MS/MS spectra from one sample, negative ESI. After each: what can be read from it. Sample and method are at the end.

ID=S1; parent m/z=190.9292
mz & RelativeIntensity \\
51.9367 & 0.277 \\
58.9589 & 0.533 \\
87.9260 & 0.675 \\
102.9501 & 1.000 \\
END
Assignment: Likely inorganic or metal-containing ion. A better scan would help confirm this. RT = 14.7 min Collision energy 53.

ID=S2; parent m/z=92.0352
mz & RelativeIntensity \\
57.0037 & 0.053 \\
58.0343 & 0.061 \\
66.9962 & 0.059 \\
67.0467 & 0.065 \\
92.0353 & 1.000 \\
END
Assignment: Tentative composition C2H6NO3-. A better scan would help confirm this. RT = 14.9 min Collision energy 53.

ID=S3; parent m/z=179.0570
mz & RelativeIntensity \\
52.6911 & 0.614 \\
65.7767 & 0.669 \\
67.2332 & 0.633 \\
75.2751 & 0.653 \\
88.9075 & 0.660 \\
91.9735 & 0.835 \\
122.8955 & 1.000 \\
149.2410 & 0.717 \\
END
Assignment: Tentative composition C7H7N4O2-. A better scan would help confirm this. Much of the strong signal is not assigned to this ion. RT = 14.8 min Collision energy 53.

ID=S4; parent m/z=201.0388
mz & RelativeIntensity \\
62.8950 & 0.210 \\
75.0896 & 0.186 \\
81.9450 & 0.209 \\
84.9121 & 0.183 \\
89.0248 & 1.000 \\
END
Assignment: Tentative composition C7H6N4NaO2-. Another ion of the same compound would help confirm this. The spectrum may be mixed. RT = 14.8 min Collision energy 53.

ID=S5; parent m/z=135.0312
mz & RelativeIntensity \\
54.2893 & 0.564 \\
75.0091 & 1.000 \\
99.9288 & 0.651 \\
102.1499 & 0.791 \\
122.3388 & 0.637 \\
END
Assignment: Tentative composition C5H3N4O-. A better scan would help confirm this. The spectrum may be mixed. RT = 14.8 min Collision energy 53.

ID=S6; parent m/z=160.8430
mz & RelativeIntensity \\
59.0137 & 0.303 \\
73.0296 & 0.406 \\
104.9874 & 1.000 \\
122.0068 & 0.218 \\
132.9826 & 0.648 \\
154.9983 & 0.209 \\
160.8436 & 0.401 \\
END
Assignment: Likely inorganic or metal-containing ion. The spectrum may be mixed. RT = 14.7 min Collision energy 53.

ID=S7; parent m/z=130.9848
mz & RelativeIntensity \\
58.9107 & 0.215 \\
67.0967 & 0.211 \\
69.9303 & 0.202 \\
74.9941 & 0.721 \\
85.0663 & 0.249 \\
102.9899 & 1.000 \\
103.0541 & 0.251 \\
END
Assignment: Neutral losses: CO to 102.9899. No confident formula. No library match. RT = 14.7 min Collision energy 53.

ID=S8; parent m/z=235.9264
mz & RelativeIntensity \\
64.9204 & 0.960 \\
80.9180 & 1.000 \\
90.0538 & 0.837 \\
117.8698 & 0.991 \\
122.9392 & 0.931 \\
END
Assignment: Likely inorganic or metal-containing ion. RT = 14.8 min Collision energy 53.

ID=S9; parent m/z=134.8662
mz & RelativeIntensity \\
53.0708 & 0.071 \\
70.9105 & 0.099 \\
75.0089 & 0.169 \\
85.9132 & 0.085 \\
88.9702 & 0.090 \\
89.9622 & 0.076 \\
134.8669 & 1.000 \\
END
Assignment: Likely inorganic or metal-containing ion. RT = 14.9 min Collision energy 53.

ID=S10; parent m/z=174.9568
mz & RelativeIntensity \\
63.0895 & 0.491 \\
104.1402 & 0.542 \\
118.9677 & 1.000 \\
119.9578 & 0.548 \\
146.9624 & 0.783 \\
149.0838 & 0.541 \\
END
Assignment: Likely inorganic or metal-containing ion. A better scan would help confirm this. RT = 14.6 min Collision energy 53.

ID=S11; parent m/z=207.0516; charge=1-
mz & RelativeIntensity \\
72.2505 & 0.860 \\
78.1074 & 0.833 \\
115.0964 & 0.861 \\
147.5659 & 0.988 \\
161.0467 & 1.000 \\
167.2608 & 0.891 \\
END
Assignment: Tentative composition C8H15O2S2-. Much of the strong signal is not assigned to this ion. RT = 14.9 min Collision energy 53.

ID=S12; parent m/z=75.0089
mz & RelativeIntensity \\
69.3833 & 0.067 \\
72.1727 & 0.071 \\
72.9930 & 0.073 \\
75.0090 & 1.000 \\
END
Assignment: Ion formula C2H3O3-; adduct and structure open. A better scan would help confirm this. RT = 14.6 min Collision energy 53.

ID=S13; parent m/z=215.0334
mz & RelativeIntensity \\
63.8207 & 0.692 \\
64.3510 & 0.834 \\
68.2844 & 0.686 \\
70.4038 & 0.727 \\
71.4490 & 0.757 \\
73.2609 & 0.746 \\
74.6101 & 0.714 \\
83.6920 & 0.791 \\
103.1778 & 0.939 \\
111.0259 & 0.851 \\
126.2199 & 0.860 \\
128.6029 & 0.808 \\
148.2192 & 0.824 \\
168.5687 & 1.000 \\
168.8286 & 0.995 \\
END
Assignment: Tentative composition C7H8ClN4O2-. Another ion of the same compound would help confirm this. Much of the strong signal is not assigned to this ion. RT = 14.7 min Collision energy 53.

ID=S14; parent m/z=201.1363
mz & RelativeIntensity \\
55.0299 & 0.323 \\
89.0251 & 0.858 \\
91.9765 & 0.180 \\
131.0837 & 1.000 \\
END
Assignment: [M-H]- of C8H18N4O2; a weak lead is Symmetric dimethylarginine, CN=C(NC)NCCCC(N)C(=O)O or something close to it. RT = 14.7 min Collision energy 53.
Peak formulas, by exact mass: 55.0299 C2H3N2- (loss of C6H14N2O2); 131.0837 C5H11N2O2- (loss of C3H6N2)
Ranked candidates for C8H18N4O2 [M-H]-: Symmetric dimethylarginine, CN=C(NC)NCCCC(N)C(=O)O (0.48); other (0.52)

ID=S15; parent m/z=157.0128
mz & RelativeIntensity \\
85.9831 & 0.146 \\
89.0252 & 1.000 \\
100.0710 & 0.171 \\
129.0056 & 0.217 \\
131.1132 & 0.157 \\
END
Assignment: Tentative composition C5H2N4NaO-. Another ion of the same compound would help confirm this. Much of the strong signal is not assigned to this ion. RT = 14.8 min Collision energy 53.

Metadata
Organism: Rattus norvegicus
Instrument: Thermo Q Exactive Orbitrap
Treatment: fluoxetine
Dose: 15 mg/kg/day
Health: control (group housed)
Material: serum
Time: 3 weeks treatment
This injection: group: Control
Project: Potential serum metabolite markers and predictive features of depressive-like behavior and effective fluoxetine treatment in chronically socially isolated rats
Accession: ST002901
